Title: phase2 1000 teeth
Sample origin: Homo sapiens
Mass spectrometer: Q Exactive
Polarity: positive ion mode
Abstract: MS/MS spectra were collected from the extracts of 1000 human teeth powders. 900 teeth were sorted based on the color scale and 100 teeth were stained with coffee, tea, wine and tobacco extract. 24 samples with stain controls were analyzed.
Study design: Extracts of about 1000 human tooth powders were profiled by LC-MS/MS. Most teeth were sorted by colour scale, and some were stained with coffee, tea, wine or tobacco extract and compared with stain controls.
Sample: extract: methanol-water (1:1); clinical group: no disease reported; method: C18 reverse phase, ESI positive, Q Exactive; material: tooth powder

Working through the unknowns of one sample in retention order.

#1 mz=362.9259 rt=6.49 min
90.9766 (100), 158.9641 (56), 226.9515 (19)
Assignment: Reads as inorganic or metal-containing ion. Estimated probability 0.80.

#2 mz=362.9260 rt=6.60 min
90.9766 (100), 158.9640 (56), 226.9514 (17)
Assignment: Reads as inorganic or metal-containing ion. Estimated probability 0.80.

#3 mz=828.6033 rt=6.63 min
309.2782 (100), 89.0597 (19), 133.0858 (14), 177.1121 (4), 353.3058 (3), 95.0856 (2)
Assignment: Tentatively CCCCCCCCC=CCCCCCCCC(=O)OCCOCCOCCOCCOCCOCCOCCOCCOCCOCCOCCOCCO or a related isomer (C42H82O14, [M+NH4]+). Estimated probability 0.68.
Possible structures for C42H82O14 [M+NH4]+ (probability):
0.68 CCCCCCCCC=CCCCCCCCC(=O)OCCOCCOCCOCCOCCOCCOCCOCCOCCOCCOCCOCCO
0.32 other
Peaks:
89.0597 C4H9O2+
133.0858 C6H13O3+
309.2782 C20H37O2+

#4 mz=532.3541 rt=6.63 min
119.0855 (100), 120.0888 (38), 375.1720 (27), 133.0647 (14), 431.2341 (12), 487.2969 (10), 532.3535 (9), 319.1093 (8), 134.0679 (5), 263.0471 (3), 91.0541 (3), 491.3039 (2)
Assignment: Best ion formula, uncertain: C31H48NO6+. What was isolated is the M+2 isotope of that ion. Estimated probability 0.66.

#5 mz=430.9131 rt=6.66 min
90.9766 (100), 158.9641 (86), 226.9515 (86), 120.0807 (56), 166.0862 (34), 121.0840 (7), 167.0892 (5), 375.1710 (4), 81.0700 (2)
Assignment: Reads as inorganic or metal-containing ion. Estimated probability 0.80.

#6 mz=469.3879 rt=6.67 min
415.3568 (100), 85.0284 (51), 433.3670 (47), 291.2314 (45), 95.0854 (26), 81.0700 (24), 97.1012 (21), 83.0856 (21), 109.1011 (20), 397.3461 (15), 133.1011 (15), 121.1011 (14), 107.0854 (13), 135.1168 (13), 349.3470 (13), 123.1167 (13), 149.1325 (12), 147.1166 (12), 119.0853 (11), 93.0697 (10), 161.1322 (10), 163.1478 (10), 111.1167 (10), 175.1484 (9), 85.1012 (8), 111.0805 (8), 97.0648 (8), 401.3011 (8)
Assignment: Best ion formula, uncertain: C28H53O5+. This scan alone may not settle the call. Estimated probability 0.72.
Peaks:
81.0700 C6H9+
83.0856 C6H11+
85.0284 C4H5O2+
85.1012 C6H13+
93.0697 C7H9+
95.0854 C7H11+
97.0648 C6H9O+
97.1012 C7H13+
107.0854 C8H11+
109.1011 C8H13+
111.0805 C7H11O+
111.1167 C8H15+
119.0853 C9H11+
121.1011 C9H13+
123.1167 C9H15+
133.1011 C10H13+
135.1168 C10H15+
147.1166 C11H15+
149.1325 C11H17+
161.1322 C12H17+
163.1478 C12H19+
175.1484 C13H19+
349.3470 C24H45O+
397.3461 C28H45O+
415.3568 C28H47O2+
433.3670 C28H49O3+

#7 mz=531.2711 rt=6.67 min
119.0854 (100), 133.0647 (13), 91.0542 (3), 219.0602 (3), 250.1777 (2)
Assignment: C31H40NaO6+; most likely C31H40O6 as [M+Na]+. No structure assigned. Another ion of the same compound would help confirm this. Estimated probability 0.78.
Peaks:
119.0854 C9H11+
133.0647 C9H9O+

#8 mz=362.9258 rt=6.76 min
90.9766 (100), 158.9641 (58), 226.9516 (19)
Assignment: Reads as inorganic or metal-containing ion. Estimated probability 0.80.

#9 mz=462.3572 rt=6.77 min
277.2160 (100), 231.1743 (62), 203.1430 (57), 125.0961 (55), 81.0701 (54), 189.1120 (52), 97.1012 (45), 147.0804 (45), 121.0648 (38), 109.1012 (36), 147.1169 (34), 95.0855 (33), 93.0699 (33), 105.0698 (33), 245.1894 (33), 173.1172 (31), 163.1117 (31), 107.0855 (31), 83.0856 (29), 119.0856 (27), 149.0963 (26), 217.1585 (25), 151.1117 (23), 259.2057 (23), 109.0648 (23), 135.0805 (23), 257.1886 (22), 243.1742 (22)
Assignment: Ranked ion formulas (unconfirmed): C28H48NO4+ 0.90. The first would be C28H47NO4 as [M+H]+. If C28H48NO4+: fragment formulas: 277.2160 C18H29O2+, 259.2057 C18H27O+, 257.1886 C18H25O+, 245.1894 C17H25O+, 243.1742 C17H23O+, 231.1743 C16H23O+, 217.1585 C15H21O+, 203.1430 C14H19O+, 189.1120 C9H17O4+, 173.1172 C9H17O3+, 163.1117 C11H15O+, 151.1117 C10H15O+, 149.0963 C10H13O+, 147.1169 C11H15+, 147.0804 C10H11O+, 135.0805 C9H11O+, 125.0961 C8H13O+, 121.0648 C8H9O+, 119.0856 C9H11+, 109.1012 C8H13+, 109.0648 C7H9O+, 107.0855 C8H11+, 105.0698 C8H9+, 97.1012 C7H13+, 95.0855 C7H11+, 93.0699 C7H9+, 83.0856 C6H11+, 81.0701 C6H9+.

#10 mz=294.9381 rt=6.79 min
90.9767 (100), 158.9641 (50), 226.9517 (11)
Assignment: Reads as inorganic or metal-containing ion. Estimated probability 0.80.

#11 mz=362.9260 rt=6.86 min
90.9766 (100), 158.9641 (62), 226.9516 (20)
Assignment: Reads as inorganic or metal-containing ion. Estimated probability 0.80.

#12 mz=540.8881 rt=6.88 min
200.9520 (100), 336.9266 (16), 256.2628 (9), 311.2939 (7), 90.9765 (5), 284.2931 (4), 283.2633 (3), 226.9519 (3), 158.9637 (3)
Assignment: Reads as inorganic or metal-containing ion. Estimated probability 0.80.

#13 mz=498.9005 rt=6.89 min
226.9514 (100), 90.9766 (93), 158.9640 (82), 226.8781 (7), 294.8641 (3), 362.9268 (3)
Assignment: Reads as salt cluster ion (C7H3O10F6Na6+). Estimated probability 0.96.

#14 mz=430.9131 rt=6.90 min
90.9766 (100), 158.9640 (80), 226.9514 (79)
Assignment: Reads as salt cluster ion (C6H6O12Na7+). Estimated probability 0.84.

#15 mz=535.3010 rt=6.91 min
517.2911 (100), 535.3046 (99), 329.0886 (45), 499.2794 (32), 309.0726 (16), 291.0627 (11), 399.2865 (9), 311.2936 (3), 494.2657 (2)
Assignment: Best ion formula, uncertain: C31H44NaO6+. Another ion of the same compound would help confirm this. Estimated probability 0.50.
Peaks:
291.0627 C16H12NaO4+
309.0726 C16H14NaO5+
399.2865 C24H40NaO3+
517.2911 C31H42NaO5+
535.3046 C31H44NaO6+ precursor

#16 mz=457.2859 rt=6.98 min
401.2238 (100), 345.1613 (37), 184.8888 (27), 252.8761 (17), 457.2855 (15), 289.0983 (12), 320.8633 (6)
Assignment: Best ion formula, uncertain: C28H42O3P+. This scan alone may not settle the call. Estimated probability 0.68.
Possible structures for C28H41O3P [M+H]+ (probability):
0.17 CC(C)(C)c1cc(C(C)(C)C)c2op(O)oc3c(C(C)(C)C)cc(C(C)(C)C)cc3c2c1
0.83 other
Peaks:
289.0983 C16H18O3P+
345.1613 C20H26O3P+
401.2238 C24H34O3P+
457.2855 C28H42O3P+ precursor

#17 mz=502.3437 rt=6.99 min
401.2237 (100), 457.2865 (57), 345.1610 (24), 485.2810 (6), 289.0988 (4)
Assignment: Neutral losses: C2H7N to 457.2865. Ranked ion formulas (unconfirmed): C30H49NO3P+ 0.15.

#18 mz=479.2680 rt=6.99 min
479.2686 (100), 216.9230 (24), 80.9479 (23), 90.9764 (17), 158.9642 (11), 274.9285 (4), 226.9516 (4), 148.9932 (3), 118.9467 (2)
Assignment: Best ion formula, uncertain: C28H41NaO3P+. Another ion of the same compound would help confirm this.

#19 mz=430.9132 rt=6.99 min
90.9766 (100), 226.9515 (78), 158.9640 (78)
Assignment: Reads as salt cluster ion (C6H6O12Na7+). Estimated probability 0.84.
